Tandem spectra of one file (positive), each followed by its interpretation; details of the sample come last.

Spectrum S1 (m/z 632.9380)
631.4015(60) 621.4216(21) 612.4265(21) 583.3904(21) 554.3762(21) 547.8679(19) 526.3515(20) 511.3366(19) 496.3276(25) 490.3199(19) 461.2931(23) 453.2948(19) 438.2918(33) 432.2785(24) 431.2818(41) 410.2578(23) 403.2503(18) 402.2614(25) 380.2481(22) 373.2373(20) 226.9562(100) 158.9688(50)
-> Likely inorganic or metal-containing ion. A better scan would help confirm this. Estimated probability 0.77. RT = 11.9 min

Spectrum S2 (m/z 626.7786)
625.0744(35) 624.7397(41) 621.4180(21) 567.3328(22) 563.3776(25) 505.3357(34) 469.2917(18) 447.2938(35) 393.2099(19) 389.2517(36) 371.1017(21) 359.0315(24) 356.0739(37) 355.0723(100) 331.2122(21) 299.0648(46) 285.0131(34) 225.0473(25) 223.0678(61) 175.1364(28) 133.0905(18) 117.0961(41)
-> Likely siloxane background ion. Estimated probability 0.95. RT = 9.0 min

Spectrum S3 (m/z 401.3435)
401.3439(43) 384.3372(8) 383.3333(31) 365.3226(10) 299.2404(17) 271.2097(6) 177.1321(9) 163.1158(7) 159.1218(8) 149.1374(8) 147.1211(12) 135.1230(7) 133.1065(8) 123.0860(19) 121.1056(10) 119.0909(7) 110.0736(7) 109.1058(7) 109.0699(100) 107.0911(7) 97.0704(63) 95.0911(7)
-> Ion C27H45O2+, likely [M+H]+ of C27H44O2; structure open. Much of the strong signal is not assigned to this ion. RT = 8.2 min

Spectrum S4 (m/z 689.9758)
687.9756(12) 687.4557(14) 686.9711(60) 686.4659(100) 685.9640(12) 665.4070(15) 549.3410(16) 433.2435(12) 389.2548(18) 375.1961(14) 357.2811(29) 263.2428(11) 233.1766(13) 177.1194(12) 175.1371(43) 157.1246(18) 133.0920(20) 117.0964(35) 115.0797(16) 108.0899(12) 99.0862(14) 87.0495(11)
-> By mass alone: 157.1246 C9H17O2+. RT = 8.5 min

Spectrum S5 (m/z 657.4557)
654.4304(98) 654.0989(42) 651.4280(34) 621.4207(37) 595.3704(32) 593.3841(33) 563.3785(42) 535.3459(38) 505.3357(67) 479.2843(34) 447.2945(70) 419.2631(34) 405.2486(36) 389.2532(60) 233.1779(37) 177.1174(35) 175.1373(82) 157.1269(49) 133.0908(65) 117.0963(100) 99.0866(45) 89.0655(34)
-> Tentative composition C34H66NaO10+. This spectrum alone may not be enough to confirm it. RT = 9.6 min

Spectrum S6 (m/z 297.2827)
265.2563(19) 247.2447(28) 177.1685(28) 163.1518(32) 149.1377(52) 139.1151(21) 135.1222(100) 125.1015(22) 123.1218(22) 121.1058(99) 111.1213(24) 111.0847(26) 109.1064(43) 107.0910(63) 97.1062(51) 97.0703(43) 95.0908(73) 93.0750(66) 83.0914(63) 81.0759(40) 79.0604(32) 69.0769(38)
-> Tentative composition C19H37O2+. A better scan would help confirm this. Much of the strong signal is not assigned to this ion. RT = 8.2 min

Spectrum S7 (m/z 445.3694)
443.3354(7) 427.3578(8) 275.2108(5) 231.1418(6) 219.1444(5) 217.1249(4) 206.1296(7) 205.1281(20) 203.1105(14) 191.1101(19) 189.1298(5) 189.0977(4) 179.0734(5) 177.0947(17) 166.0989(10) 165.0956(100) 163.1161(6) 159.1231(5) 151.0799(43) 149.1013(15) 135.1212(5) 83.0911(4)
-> Tentative composition C29H49O3+. A better scan would help confirm this. Much of the strong signal is not assigned to this ion. RT = 8.4 min

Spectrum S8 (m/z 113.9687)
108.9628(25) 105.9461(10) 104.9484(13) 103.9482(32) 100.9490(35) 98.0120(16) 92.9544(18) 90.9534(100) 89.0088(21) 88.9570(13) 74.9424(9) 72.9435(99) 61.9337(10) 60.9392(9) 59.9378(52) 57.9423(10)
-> Likely inorganic or metal-containing ion. Estimated probability 0.80. RT = 12.4 min

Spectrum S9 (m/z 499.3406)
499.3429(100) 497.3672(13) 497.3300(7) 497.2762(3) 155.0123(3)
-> Tentative composition C29H48NaO5+. A better scan would help confirm this. RT = 8.1 min

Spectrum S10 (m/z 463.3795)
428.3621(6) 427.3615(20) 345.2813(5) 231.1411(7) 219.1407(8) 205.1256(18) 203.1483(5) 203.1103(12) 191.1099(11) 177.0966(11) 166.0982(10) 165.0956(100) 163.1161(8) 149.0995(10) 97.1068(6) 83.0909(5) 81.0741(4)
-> Tentative composition C29H51O4+. This ion alone may not settle the call. Much of the strong signal is not assigned to this ion. RT = 8.3 min

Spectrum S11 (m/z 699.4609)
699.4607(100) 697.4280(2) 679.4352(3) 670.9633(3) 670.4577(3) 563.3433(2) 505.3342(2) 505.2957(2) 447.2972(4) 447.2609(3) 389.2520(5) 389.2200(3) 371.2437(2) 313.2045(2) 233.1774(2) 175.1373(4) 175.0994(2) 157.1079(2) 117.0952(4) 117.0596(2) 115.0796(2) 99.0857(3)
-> No annotation. RT = 8.7 min

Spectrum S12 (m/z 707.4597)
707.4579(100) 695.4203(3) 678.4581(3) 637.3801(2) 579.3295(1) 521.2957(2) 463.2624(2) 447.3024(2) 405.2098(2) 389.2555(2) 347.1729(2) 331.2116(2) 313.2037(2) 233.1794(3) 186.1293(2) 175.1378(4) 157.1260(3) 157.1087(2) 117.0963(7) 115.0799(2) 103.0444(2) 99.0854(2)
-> Tentative composition C34H68NaO13+. A better scan would help confirm this. RT = 8.2 min

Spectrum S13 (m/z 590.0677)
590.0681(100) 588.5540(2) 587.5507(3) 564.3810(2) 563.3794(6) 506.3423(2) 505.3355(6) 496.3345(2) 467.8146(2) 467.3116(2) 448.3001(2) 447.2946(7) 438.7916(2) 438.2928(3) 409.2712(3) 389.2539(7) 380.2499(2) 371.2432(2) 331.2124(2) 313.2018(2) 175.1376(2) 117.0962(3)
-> Likely inorganic or metal-containing ion. A better scan would help confirm this. Estimated probability 0.78. RT = 10.1 min

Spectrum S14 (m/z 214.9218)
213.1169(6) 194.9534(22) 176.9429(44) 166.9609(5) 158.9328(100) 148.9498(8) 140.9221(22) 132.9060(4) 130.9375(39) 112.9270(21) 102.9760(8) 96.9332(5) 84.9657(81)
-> Likely inorganic or metal-containing ion. Estimated probability 0.80. RT = 12.5 min

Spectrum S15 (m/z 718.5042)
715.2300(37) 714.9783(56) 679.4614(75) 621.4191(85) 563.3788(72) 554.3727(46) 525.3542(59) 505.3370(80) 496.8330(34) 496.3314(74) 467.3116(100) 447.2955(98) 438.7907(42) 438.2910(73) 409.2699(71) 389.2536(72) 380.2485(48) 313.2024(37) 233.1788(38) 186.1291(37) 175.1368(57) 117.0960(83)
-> Candidate ion formulas, none certain: C38H73NO9P+ (score 0.24, explains 82%). RT = 11.7 min

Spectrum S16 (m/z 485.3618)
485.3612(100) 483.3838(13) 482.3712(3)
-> The ion is C29H50NaO4+. This ion alone may not settle the call. RT = 8.3 min

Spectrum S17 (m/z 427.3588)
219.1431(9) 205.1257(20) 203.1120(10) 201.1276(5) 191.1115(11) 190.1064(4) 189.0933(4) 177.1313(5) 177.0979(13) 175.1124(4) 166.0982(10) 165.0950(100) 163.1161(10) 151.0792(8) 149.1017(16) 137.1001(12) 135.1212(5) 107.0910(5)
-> The ion is C29H47O2+. A better scan would help confirm this. Much of the strong signal is not assigned to this ion. RT = 8.3 min

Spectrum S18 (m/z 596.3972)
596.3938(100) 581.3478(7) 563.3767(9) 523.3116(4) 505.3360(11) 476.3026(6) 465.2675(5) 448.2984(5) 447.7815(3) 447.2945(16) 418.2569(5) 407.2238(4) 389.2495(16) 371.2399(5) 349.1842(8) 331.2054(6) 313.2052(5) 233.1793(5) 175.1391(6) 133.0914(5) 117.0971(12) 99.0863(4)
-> Losses from the precursor: C3H9NO2 to 505.3360. RT = 8.9 min

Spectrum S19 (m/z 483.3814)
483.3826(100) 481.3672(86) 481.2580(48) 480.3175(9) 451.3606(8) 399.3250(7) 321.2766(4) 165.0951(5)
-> Tentative composition C30H52NaO3+. A better scan would help confirm this. RT = 8.1 min

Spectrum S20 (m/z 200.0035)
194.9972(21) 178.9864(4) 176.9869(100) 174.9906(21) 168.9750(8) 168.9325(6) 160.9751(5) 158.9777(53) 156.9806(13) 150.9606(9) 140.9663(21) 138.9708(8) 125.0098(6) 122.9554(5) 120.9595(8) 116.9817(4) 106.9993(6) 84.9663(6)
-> Likely inorganic or metal-containing ion. Estimated probability 0.80. RT = 12.5 min

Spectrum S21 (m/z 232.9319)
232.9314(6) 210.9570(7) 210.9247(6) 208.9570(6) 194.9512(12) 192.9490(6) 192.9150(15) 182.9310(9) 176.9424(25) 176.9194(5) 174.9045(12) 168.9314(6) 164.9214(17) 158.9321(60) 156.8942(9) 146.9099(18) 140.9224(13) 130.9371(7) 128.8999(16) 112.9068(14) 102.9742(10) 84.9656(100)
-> Likely inorganic or metal-containing ion. Estimated probability 0.80. RT = 12.5 min

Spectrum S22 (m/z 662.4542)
660.1895(100) 659.9323(53) 621.4078(58) 592.3844(54)[C33H54NO8+ (CH10O3 lost)] 562.3651(56)[C28H52NO10+] 526.8499(56) 519.3364(53) 511.3400(56) 505.3318(52) 504.3302(53) 496.3295(51) 490.3157(65) 468.2994(51) 467.3094(59) 424.2750(56) 374.2293(54) 226.9557(53) 175.1355(61) 133.0893(56) 117.0967(71) 99.0849(60) 89.0645(56)
-> Tentative composition C34H64NO11+. This spectrum alone may not be enough to confirm it. Estimated probability 0.55. RT = 11.3 min

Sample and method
Species: Mus musculus
Mass spectrometer: impact
Extract: 50% methanol
Latitude and longitude as deposited: 32.84 N, 117.26 W
Material: feces
Health: Chagas disease (infected)
Method: LC-MS C18 positive ESI, maXis Impact
Infection phase: post
Time: day 24 post-infection
Treatment: Trypanosoma cruzi infection (CL+Luc)
